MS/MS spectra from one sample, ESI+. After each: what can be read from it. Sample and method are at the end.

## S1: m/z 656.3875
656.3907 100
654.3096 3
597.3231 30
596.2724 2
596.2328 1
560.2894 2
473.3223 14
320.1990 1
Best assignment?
Best ion formula, uncertain: C32H60NNaO9P+. A better scan would help confirm this. It comes off at 113 s.

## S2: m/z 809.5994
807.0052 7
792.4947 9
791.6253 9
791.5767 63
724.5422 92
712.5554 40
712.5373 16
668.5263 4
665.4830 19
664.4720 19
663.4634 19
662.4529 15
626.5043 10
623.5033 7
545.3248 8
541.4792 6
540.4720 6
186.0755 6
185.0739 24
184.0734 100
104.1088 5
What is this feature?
Ion C42H86N2O10P+, likely [M+NH4]+ of C42H82NO10P; structure open. It comes off at 317 s.

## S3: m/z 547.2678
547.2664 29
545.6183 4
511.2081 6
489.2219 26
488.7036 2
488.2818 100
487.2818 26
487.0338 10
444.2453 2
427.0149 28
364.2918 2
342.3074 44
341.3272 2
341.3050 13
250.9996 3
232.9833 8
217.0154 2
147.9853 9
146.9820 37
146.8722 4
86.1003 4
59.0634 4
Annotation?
Best ion formula, uncertain: C25H45N2O7P2+. This ion alone may not settle the call. It comes off at 136 s.

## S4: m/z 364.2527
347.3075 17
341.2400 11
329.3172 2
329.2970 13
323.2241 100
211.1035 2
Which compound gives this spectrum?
Formula candidates: C18H38NO4S+, score 0.09. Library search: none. It comes off at 193 s.

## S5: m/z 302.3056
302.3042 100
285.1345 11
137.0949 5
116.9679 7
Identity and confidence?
Best ion formula, uncertain: C18H40NO2+. It comes off at 193 s.

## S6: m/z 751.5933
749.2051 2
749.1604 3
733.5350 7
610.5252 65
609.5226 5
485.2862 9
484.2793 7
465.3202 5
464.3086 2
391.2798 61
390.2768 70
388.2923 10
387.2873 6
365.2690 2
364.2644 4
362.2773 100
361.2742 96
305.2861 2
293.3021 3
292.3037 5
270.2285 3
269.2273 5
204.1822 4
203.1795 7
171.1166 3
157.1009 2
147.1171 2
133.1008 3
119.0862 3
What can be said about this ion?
Formula candidates: C40H84N2O8P+, score 0.21. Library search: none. It comes off at 407 s.

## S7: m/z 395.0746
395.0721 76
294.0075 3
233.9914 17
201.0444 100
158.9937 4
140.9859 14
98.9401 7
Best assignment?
Formula candidates: C16H16ClN4O6+, score 0.10. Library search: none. It comes off at 152 s.

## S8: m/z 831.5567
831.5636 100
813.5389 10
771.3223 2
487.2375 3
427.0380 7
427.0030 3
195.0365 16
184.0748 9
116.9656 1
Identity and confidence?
Best ion formula, uncertain: C44H81NO11P+. What was isolated is the M+1 isotope of that ion. It comes off at 187 s.

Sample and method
Organism or sample type: Homo sapiens
Method: QTOF positive mode
Material: plasma
Title: Metabolomics Workbench ST000661 - GNPS - CHOICE clinical weight loss study
